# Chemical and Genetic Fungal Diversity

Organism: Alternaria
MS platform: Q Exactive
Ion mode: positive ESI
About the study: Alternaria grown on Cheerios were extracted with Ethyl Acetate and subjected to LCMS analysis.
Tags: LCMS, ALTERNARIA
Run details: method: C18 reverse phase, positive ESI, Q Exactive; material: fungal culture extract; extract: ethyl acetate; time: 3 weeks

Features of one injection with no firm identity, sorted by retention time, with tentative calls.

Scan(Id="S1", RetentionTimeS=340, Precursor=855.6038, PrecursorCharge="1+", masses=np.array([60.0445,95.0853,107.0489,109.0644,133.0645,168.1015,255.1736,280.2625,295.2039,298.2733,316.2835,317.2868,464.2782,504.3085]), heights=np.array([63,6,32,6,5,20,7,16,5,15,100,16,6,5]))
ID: Low-mass fragments fit 109.0644 C7H9O+, 107.0489 C7H7O+, 95.0853 C7H11+, 60.0445 C2H6NO+.

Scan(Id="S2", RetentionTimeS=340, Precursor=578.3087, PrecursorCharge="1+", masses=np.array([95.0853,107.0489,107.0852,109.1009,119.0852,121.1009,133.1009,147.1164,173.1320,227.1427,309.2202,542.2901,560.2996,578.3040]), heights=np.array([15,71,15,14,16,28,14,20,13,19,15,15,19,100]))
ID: Ranked ion formulas (unconfirmed): C34H44NO7+ (96% of fragment height). Under C34H44NO7+: fragment formulas: 560.2996 C34H42NO6+, 542.2901 C34H40NO5+, 309.2202 C22H29O+, 227.1427 C16H19O+, 173.1320 C13H17+, 119.0852 C9H11+, 109.1009 C8H13+, 107.0852 C8H11+, 107.0489 C7H7O+, 95.0853 C7H11+. Mass differences fit H2O to 560.2996.

Scan(Id="S3", RetentionTimeS=341, Precursor=488.2998, PrecursorCharge="1+", masses=np.array([95.0853,107.0489,107.0852,109.1009,119.0852,121.1008,133.0645,135.1164,168.1014,175.1477,177.1633,217.1945,236.0910,254.1015]), heights=np.array([51,100,34,39,15,44,31,23,37,19,23,26,32,34]), annotation=["C7H11+","C7H7O+","C8H11+","C8H13+","C9H11+","","C9H9O+","C10H15+","C9H14NO2+","C13H19+","C13H21+","C16H25+","C12H14NO4+","C12H16NO5+"])
ID: Ion C28H42NO6+, likely [M+H]+ of C28H41NO6; structure open. This scan alone may not settle the call. Estimated probability 0.76.
